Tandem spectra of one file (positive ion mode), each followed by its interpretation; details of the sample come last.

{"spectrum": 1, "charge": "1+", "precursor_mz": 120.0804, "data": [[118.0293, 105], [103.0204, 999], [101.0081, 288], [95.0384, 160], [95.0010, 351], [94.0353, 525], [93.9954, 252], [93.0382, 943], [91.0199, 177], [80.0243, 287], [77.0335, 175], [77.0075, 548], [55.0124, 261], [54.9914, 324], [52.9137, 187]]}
Ion formula probably C8H10N+. This scan alone may not settle the call. Retention 67 s.

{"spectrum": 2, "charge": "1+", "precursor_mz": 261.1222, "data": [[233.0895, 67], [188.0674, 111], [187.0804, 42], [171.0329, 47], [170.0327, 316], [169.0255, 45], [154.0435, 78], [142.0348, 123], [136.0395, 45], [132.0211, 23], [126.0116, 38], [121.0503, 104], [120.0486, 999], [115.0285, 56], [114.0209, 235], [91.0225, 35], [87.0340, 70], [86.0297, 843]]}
Ion formula probably C14H17N2O3+. This scan alone may not settle the call. Some main peaks are unassigned, so the spectrum may be mixed. Retention 67 s.

{"spectrum": 3, "charge": "1+", "precursor_mz": 261.1222, "data": [[233.0890, 418, "C12H13N2O3+"], [205.0204, 114], [180.9489, 139], [131.0096, 213], [120.0456, 999, "C7H6NO+"], [114.0202, 311], [86.0292, 587], [72.9791, 57]]}
Ion C14H17N2O3+, likely [M+H]+ of C14H16N2O3; structure open. This scan alone may not settle the call. Confidence 0.89. Retention 67 s.

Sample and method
Organism or sample type: Antarctic bacteria
Acquired on: Agilent QTOF
Sample metadata: medium: M1; treatment: sodium nitroprusside (SNP)
Data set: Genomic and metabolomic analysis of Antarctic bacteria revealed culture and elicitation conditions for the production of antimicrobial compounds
Keywords: Metabolome, Antarctic, Bacteria
